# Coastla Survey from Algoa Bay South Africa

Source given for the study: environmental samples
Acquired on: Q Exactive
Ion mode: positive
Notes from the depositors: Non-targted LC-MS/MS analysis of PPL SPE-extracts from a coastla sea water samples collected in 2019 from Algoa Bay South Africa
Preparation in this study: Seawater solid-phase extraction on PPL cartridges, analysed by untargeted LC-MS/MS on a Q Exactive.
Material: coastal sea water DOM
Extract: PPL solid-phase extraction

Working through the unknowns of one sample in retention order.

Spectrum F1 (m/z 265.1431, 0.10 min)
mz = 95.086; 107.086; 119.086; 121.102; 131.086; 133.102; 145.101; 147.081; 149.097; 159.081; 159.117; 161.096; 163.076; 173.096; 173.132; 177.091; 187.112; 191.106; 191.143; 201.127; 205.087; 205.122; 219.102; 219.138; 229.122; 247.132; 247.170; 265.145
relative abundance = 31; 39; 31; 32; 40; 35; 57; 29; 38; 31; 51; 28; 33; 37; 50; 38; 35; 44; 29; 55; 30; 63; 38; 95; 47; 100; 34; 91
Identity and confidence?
Tentatively CC(C(=O)O)=C1CCC2(C)CCC(=O)C(C)C2C1=O or a related isomer (C15H20O4, [M+H]+). Estimated probability 0.54.
Annotated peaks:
  95.086 C7H11+ (C8H10O4 lost)
  107.086 C8H11+ (C7H10O4 lost)
  119.086 C9H11+ (C6H10O4 lost)
  131.086 C10H11+ (C5H10O4 lost)
  147.081 C10H11O+ (C5H10O3 lost)
  159.081 C11H11O+ (C4H10O3 lost)
  163.076 C10H11O2+ (C5H10O2 lost)
  173.132 C13H17+ (C2H4O4 lost)
  177.091 C11H13O2+ (C4H8O2 lost)
  191.106 C12H15O2+ (C3H6O2 lost)
  191.143 C13H19O+ (C2H2O3 lost)
  201.127 C14H17O+ (CH2O2 + H2O lost)
  205.087 C12H13O3+ (C3H8O lost)
  205.122 C13H17O2+ (C2H4O2 lost)
  219.102 C13H15O3+ (C2H6O lost)
  219.138 C14H19O2+ (CH2O2 lost)
  229.122 C15H17O2+ (2 H2O lost)
  247.132 C15H19O3+ (H2O lost)
  265.145 C15H21O4+ (precursor)
Possible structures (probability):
  CC(C(=O)O)=C1CCC2(C)CCC(=O)C(C)C2C1=O as [M+H]+ (45%)
  artemisinin, CC1CCC2C(C)C(=O)OC3OC4(C)CCC1C32OO4 as [M+H-H2O]+ (5%)
  none of these (50%)

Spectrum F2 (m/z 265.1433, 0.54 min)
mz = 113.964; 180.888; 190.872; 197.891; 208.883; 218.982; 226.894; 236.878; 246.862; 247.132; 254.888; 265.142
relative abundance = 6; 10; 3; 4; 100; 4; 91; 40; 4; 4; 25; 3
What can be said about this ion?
Ion formula probably C15H21O4+. Much of the strong signal is not assigned to this ion.

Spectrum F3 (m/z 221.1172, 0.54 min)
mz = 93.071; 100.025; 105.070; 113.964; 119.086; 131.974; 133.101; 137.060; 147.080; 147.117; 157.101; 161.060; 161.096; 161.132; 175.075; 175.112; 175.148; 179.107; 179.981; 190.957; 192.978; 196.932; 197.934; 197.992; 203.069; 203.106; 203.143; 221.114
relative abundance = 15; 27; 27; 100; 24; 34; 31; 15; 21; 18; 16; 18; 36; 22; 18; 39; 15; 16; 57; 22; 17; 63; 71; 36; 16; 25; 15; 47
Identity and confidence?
Ion C13H17O3+, likely [M+H]+ of C13H16O3; structure open.
